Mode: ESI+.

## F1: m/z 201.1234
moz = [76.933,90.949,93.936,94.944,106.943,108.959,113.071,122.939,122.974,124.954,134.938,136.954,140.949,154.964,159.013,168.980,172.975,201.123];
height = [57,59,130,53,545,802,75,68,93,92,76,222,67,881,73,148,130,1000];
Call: Reads as inorganic or metal-containing ion. Confidence 0.80. Retention 14.9 min.

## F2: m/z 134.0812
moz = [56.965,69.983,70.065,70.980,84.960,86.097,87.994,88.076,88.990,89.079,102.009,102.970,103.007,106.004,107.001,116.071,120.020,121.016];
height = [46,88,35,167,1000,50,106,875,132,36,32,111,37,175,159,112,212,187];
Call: Likely formula C5H11NO3 ([M+H]+, ion C5H12NO3+). Some main peaks are unassigned, so the spectrum may be mixed. Retention 14.9 min.

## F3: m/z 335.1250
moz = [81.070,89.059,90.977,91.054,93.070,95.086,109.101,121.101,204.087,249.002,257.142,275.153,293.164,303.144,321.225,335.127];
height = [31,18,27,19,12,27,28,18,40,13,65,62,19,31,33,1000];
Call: Ion formula probably C19H20NaO4+. Retention 15.0 min.

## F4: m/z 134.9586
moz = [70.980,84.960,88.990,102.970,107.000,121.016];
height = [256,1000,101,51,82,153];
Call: Reads as inorganic or metal-containing ion. Confidence 0.80. Retention 15.0 min.

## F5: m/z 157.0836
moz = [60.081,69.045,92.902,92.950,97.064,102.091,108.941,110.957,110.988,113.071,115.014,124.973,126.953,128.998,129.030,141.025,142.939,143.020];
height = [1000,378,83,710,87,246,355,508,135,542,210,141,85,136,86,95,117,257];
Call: No confident match or formula. Retention 15.0 min.

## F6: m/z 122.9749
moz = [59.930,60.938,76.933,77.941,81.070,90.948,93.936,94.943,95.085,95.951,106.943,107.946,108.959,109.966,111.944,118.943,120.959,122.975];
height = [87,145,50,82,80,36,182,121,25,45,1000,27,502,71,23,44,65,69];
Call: Reads as inorganic or metal-containing ion. Confidence 0.80. Retention 15.0 min.

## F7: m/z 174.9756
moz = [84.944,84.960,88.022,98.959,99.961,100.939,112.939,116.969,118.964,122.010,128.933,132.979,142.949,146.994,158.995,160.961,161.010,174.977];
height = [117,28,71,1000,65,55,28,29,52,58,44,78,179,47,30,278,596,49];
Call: Reads as inorganic or metal-containing ion. Confidence 0.80. Retention 15.0 min.

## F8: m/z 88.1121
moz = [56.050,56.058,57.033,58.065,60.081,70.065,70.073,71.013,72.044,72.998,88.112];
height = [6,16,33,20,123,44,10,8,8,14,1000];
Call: Likely formula C5H13N ([M+H]+, ion C5H14N+). Likely class: Organonitrogen compounds. Confidence 0.89. Retention 15.0 min.
Peak assignments: 58.065: C3H8N+; 60.081: C3H10N+; 88.112: C5H14N+ precursor
Ranked candidates for C5H13N [M+H]+: N-ethylpropan-1-amine, CCCNCC 19%; N,N-Diethylmethylamine, CCN(C)CC 10%; N-ethylpropan-2-amine, CCNC(C)C 4%; Isoamylamine, CC(C)CCN 4%; Pentylamine, CCCCCN 4%; none of these 59%

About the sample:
Species: Mus musculus
MS platform: Q Exactive HF
Study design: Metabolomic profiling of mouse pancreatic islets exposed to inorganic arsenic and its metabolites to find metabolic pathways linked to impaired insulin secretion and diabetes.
Sample metadata: material: pancreatic islets
Dataset: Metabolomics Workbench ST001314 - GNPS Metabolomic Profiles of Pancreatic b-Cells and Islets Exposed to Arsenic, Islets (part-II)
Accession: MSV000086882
